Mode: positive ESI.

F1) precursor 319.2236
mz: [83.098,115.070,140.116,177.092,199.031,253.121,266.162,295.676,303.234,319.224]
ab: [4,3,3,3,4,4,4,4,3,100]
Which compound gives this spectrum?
Best ion formula, uncertain: C18H32NaO3+. Another ion of the same compound would help confirm this. Retention 6.4 min.

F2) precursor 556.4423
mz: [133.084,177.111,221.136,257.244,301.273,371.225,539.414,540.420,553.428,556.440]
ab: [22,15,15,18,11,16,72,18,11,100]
annotation: ["C6H13O3+","C8H17O4+","C10H21O5+","C16H33O2+","C18H37O3+","C16H35O9+","C28H59O9+ (loss of NH3)",null,null,null]
What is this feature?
[M+NH4]+ of C28H58O9; a weak lead is Octaethylene glycol monododecyl ether, CCCCCCCCCCCCOCCOCCOCCOCCOCCOCCOCCOCCO or something close to it. Class: Organooxygen compounds. Confidence 0.58. Retention 6.6 min.
Possible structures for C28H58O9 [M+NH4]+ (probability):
Octaethylene glycol monododecyl ether, CCCCCCCCCCCCOCCOCCOCCOCCOCCOCCOCCOCCO, p=0.58
none of these, p=0.42

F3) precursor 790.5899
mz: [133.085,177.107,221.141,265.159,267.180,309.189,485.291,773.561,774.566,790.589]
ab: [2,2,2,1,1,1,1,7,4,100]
annotation: ["C6H13O3+",null,null,"C19H21O+","C12H27O6+","C14H29O7+",null,"C39H81O14+ (loss of NH3)",null,"C39H84NO14+ (precursor)"]
Which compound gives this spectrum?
Best ion formula, uncertain: C39H84NO14+. A better scan would help confirm this. Confidence 0.74. Retention 6.6 min.

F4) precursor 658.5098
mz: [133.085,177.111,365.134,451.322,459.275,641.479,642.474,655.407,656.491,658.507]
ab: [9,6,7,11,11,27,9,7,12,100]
annotation: ["C6H13O3+","C8H17O4+",null,null,"C20H43O11+","C33H69O11+ (loss of NH3)","C32H68NO11+ (loss of CH4)",null,null,"C33H72NO11+ (precursor)"]
What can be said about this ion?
Composition C33H72NO11+; not identified further. Class: Organooxygen compounds. A better scan would help confirm this. Confidence 0.91. Retention 6.5 min.

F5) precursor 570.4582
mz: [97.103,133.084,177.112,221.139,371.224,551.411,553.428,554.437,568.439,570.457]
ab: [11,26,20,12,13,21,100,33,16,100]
annotation: [null,"C6H13O3+","C8H17O4+","C10H21O5+","C16H35O9+",null,"C29H61O9+ (loss of NH3)",null,null,"C29H64NO9+ (precursor)"]
What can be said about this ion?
C29H64NO9+; most likely C29H60O9 as [M+NH4]+. No structure assigned. A better scan would help confirm this. Confidence 0.83. Retention 6.5 min.
Possible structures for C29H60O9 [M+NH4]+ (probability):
CCCCCCCCCCCCCOCCOCCOCCOCCOCCOCCOCCOCCO, p=0.27
CC(C)CCCCCCCCCCOCCOCCOCCOCCOCCOCCOCCOCCO, p=0.06
none of these, p=0.67

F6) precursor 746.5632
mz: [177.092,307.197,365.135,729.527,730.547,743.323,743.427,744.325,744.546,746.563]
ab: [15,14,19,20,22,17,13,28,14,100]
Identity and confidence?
Best ion formula, uncertain: C37H80NO13+. A better scan would help confirm this. Retention 6.5 min.

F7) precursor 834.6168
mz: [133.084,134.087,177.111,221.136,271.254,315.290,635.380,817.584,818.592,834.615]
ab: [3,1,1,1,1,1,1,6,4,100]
annotation: ["C6H13O3+",null,"C8H17O4+","C10H21O5+",null,"C19H39O3+","C28H59O15+","C41H85O15+ (loss of NH3)",null,"C41H88NO15+ (precursor)"]
What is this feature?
C41H88NO15+; most likely C41H84O15 as [M+NH4]+. No structure assigned. Class: Organooxygen compounds. A better scan would help confirm this. Confidence 0.77. Retention 6.7 min.
Possible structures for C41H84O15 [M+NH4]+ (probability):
CCCCCCCCCCCCCOCCOCCOCCOCCOCCOCCOCCOCCOCCOCCOCCOCCOCCOCCO, p=0.13
CC(C)CCCCCCCCCCOCCOCCOCCOCCOCCOCCOCCOCCOCCOCCOCCOCCOCCOCCO, p=0.04
none of these, p=0.83

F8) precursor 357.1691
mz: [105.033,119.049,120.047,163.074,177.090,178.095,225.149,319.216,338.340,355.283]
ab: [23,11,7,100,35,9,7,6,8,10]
annotation: ["C7H5O+","C8H7O+",null,"C10H11O2+","C11H13O2+",null,"C13H21O3+",null,null,null]
Identity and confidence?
Best ion formula, uncertain: C21H25O5+. A better scan would help confirm this. Confidence 0.83. Retention 6.4 min.

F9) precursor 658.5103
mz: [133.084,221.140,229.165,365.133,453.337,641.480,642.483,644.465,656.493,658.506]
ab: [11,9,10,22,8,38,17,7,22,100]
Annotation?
Best ion formula, uncertain: C33H72NO11+. A better scan would help confirm this. Retention 6.5 min.

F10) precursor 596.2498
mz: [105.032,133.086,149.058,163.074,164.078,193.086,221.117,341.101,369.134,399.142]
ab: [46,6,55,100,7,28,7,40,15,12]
annotation: ["C7H5O+","C6H13O3+","C9H9O2+","C10H11O2+",null,"C11H13O3+","C13H17O3+","C19H17O6+",null,"C22H23O7+"]
Annotation?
C32H38NO10+; most likely C32H34O10 as [M+NH4]+. No structure assigned. Confidence 0.85. Retention 6.5 min.

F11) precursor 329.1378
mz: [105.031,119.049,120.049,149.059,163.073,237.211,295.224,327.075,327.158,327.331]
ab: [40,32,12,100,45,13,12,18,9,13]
annotation: ["C7H5O+","C8H7O+",null,"C9H9O2+","C10H11O2+",null,null,null,null,null]
Annotation?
C19H21O5+; most likely C19H20O5 as [M+H]+. No structure assigned. Confidence 0.74. Retention 5.7 min.

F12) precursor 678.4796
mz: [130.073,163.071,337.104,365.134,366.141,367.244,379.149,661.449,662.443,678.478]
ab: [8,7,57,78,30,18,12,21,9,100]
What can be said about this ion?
Best ion formula, uncertain: C35H68NO11+. A better scan would help confirm this. Retention 6.4 min.

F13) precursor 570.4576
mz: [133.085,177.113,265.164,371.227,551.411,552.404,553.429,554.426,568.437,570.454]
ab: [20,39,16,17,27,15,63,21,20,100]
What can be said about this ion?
Best ion formula, uncertain: C29H64NO9+. A better scan would help confirm this. Retention 6.5 min.

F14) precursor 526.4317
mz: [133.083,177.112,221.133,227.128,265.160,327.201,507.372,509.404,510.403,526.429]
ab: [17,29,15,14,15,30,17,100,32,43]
annotation: [null,null,null,"C12H19O4+",null,"C14H31O8+",null,"C27H57O8+ (loss of NH3)","C26H56NO8+ (loss of CH4)","C27H60NO8+ (precursor)"]
What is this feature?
Best ion formula, uncertain: C27H60NO8+. A better scan would help confirm this. Confidence 0.90. Retention 6.6 min.

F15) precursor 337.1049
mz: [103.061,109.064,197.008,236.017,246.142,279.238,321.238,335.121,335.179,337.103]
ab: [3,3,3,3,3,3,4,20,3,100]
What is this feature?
Composition C18H18NaO5+; not identified further. Another ion of the same compound would help confirm this. Retention 6.2 min.

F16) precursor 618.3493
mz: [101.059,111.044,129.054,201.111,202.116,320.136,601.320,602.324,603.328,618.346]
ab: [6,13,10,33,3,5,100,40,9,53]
annotation: ["C5H9O2+","C6H7O2+","C6H9O3+","C10H17O4+",null,"C13H22NO8+","C30H49O12+ (loss of NH3)",null,null,"C30H52NO12+ (precursor)"]
What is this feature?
Tentatively (AA-BD)3 cyclic, O=C1CCCCC(=O)OCCCCOC(=O)CCCCC(=O)OCCCCOC(=O)CCCCC(=O)OCCCCO1 (C30H48O12, [M+NH4]+). Confidence 0.61. Retention 6.2 min.
Possible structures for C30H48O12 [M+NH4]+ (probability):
(AA-BD)3 cyclic, O=C1CCCCC(=O)OCCCCOC(=O)CCCCC(=O)OCCCCOC(=O)CCCCC(=O)OCCCCO1, p=0.61
CCC1CC(=O)OC(CC)CC(=O)OC(CC)CC(=O)OC(CC)CC(=O)OC(CC)CC(=O)OC(CC)CC(=O)O1, p=0.04
none of these, p=0.35

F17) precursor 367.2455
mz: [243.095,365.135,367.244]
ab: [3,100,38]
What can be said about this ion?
Composition C19H36NaO5+; not identified further. Another ion of the same compound would help confirm this. Some main peaks are unassigned, so the spectrum may be mixed. Retention 6.3 min.

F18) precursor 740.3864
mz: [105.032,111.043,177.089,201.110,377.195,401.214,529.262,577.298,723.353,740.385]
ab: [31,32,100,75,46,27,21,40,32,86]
annotation: ["C7H5O+","C6H7O2+","C11H13O2+","C10H17O4+","C21H29O6+",null,"C26H41O11+","C31H45O10+","C37H55O14+ (loss of NH3)","C37H58NO14+ (precursor)"]
Which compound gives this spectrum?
C37H58NO14+; most likely C37H54O14 as [M+NH4]+. No structure assigned. Confidence 0.87. Retention 6.4 min.

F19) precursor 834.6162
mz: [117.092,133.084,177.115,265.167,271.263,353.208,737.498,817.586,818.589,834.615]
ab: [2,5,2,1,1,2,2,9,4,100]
annotation: ["C6H13O2+","C6H13O3+",null,null,"C17H35O2+","C23H29O3+",null,"C41H85O15+ (loss of NH3)",null,"C41H88NO15+ (precursor)"]
Best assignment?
C41H88NO15+; most likely C41H84O15 as [M+NH4]+. No structure assigned. Class: Organooxygen compounds. A better scan would help confirm this. Confidence 0.76. Retention 6.6 min.
Possible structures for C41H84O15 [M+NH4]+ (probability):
CCCCCCCCCCCCCOCCOCCOCCOCCOCCOCCOCCOCCOCCOCCOCCOCCOCCOCCO, p=0.13
CC(C)CCCCCCCCCCOCCOCCOCCOCCOCCOCCOCCOCCOCCOCCOCCOCCOCCOCCO, p=0.04
none of these, p=0.83

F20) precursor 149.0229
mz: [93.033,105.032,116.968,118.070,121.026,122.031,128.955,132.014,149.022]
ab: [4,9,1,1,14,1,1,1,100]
annotation: ["C6H5O+ (loss of C2O2)","C7H5O+ (loss of CO2)",null,null,"C7H5O2+ (loss of CO)",null,null,null,"C8H5O3+ (precursor)"]
What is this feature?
Composition C8H5O3+; not identified further. A better scan would help confirm this. Confidence 0.94. Retention 6.3 min.

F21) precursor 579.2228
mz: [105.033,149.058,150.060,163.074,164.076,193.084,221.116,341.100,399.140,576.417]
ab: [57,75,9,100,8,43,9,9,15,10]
annotation: ["C7H5O+","C9H9O2+",null,"C10H11O2+",null,"C11H13O3+","C13H17O3+","C19H17O6+",null,null]
Identity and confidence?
C32H35O10+; most likely C32H34O10 as [M+H]+. No structure assigned. Confidence 0.73. Retention 6.5 min.

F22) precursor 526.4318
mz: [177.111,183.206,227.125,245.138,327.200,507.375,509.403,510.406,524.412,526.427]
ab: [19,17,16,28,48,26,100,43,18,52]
annotation: [null,null,"C12H19O4+","C12H21O5+","C14H31O8+",null,"C27H57O8+ (loss of NH3)",null,null,"C27H60NO8+ (precursor)"]
Which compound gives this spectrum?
C27H60NO8+; most likely C27H56O8 as [M+NH4]+. No structure assigned. A better scan would help confirm this. Confidence 0.85. Retention 6.5 min.
Possible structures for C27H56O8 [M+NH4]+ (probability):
CCCCCCCCCCCCCOCCOCCOCCOCCOCCOCCOCCO, p=0.18
CC(C)CCCCCCCCCCOCCOCCOCCOCCOCCOCCOCCO, p=0.13
none of these, p=0.69

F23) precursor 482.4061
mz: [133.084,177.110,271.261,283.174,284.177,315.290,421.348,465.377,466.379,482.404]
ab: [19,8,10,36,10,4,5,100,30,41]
annotation: [null,null,null,"C12H27O7+",null,null,"C23H49O6+ (loss of C2H7NO)","C25H53O7+ (loss of NH3)",null,"C25H56NO7+ (precursor)"]
What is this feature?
C25H56NO7+; most likely C25H52O7 as [M+NH4]+. No structure assigned. Confidence 0.87. Retention 6.7 min.
Possible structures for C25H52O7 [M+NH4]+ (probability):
CCCCCCCCCCCCCOCCOCCOCCOCCOCCOCCO, p=0.33
CC(C)CCCCCCCCCCOCCOCCOCCOCCOCCOCCO, p=0.15
none of these, p=0.52

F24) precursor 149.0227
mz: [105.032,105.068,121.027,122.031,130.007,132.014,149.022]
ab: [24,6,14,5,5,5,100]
annotation: ["C7H5O+ (loss of CO2)",null,"C7H5O2+ (loss of CO)",null,null,null,"C8H5O3+ (precursor)"]
What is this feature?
Best ion formula, uncertain: C8H5O3+. A better scan would help confirm this. Confidence 0.82. Retention 6.3 min.

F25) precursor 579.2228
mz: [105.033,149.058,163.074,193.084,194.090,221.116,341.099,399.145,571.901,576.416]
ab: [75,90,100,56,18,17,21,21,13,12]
annotation: ["C7H5O+","C9H9O2+","C10H11O2+","C11H13O3+",null,"C13H17O3+","C19H17O6+","C22H23O7+",null,null]
Identity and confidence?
C32H35O10+; most likely C32H34O10 as [M+H]+. No structure assigned. Class: Benzene and substituted derivatives. Confidence 0.72. Retention 6.5 min.

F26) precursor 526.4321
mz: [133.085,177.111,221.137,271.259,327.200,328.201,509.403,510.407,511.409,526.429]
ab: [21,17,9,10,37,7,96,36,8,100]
annotation: [null,null,null,"C17H35O2+","C14H31O8+",null,"C27H57O8+ (loss of NH3)",null,null,"C27H60NO8+ (precursor)"]
What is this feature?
C27H60NO8+; most likely C27H56O8 as [M+NH4]+. No structure assigned. Confidence 0.88. Retention 6.6 min.
Possible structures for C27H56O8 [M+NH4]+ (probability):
CCCCCCCCCCCCCOCCOCCOCCOCCOCCOCCOCCO, p=0.23
CC(C)CCCCCCCCCCOCCOCCOCCOCCOCCOCCOCCO, p=0.16
none of these, p=0.61

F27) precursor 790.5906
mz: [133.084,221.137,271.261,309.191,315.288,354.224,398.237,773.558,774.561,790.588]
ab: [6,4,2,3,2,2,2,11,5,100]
annotation: ["C6H13O3+","C10H21O5+","C17H35O2+",null,"C19H39O3+",null,"C17H36NO9+","C39H81O14+ (loss of NH3)",null,"C39H84NO14+ (precursor)"]
Best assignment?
Best ion formula, uncertain: C39H84NO14+. A better scan would help confirm this. Confidence 0.77. Retention 6.6 min.

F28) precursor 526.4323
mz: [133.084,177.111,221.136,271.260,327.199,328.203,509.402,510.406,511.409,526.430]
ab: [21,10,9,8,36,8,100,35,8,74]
annotation: [null,null,null,"C17H35O2+","C14H31O8+",null,"C27H57O8+ (loss of NH3)",null,null,"C27H60NO8+ (precursor)"]
Which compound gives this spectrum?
C27H60NO8+; most likely C27H56O8 as [M+NH4]+. No structure assigned. Class: Organooxygen compounds. Confidence 0.88. Retention 6.7 min.
Possible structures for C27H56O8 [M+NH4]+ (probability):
CCCCCCCCCCCCCOCCOCCOCCOCCOCCOCCOCCO, p=0.23
CC(C)CCCCCCCCCCOCCOCCOCCOCCOCCOCCOCCO, p=0.16
none of these, p=0.61

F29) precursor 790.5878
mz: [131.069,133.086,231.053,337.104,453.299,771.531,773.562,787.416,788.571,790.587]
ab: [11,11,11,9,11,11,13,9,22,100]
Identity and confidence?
Best ion formula, uncertain: C39H84NO14+. A better scan would help confirm this. Retention 6.5 min.

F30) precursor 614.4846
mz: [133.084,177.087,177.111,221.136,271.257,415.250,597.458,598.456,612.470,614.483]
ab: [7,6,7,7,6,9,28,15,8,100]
annotation: ["C6H13O3+",null,"C8H17O4+","C10H21O5+",null,"C18H39O10+","C31H65O10+ (loss of NH3)","C30H64NO10+ (loss of CH4)",null,"C31H68NO10+ (precursor)"]
Annotation?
Composition C31H68NO10+; not identified further. Class: Organooxygen compounds. A better scan would help confirm this. Confidence 0.96. Retention 6.6 min.

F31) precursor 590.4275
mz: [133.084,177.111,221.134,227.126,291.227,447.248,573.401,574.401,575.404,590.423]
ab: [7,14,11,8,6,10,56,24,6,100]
annotation: [null,null,null,"C12H19O4+","C19H31O2+",null,"C31H57O9+ (loss of NH3)",null,null,"C31H60NO9+ (precursor)"]
Annotation?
C31H60NO9+; most likely C31H56O9 as [M+NH4]+. No structure assigned. A better scan would help confirm this. Confidence 0.89. Retention 6.4 min.
Possible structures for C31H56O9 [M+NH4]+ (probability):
CCCCCCCCCc1ccc(OCCOCCOCCOCCOCCOCCOCCOCCO)cc1, p=0.42
CCCCCCC(C)(C)c1ccc(OCCOCCOCCOCCOCCOCCOCCOCCO)cc1, p=0.03
none of these, p=0.55

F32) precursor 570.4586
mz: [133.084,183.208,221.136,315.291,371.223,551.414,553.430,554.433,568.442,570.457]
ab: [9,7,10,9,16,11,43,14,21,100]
annotation: ["C6H13O3+","C13H27+","C10H21O5+",null,"C16H35O9+",null,"C29H61O9+ (loss of NH3)",null,null,"C29H64NO9+ (precursor)"]
What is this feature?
C29H64NO9+; most likely C29H60O9 as [M+NH4]+. No structure assigned. A better scan would help confirm this. Confidence 0.77. Retention 6.5 min.
Possible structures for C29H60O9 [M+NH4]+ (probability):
CCCCCCCCCCCCCOCCOCCOCCOCCOCCOCCOCCOCCO, p=0.24
CC(C)CCCCCCCCCCOCCOCCOCCOCCOCCOCCOCCOCCO, p=0.05
none of these, p=0.71

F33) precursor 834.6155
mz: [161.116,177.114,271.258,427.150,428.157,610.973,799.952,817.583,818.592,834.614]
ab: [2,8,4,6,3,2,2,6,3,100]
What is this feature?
Best ion formula, uncertain: C41H88NO15+. A better scan would help confirm this. Retention 6.6 min.

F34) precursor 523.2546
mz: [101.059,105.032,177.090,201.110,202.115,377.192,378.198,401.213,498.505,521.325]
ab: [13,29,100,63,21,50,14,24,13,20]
annotation: ["C5H9O2+","C7H5O+","C11H13O2+","C10H17O4+",null,"C21H29O6+",null,"C20H33O8+",null,null]
Which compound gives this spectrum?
Best ion formula, uncertain: C27H39O10+. A better scan would help confirm this. Confidence 0.83. Retention 5.7 min.

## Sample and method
Species: Homo sapiens
Acquired on: maXis
Material: skin swab
Project: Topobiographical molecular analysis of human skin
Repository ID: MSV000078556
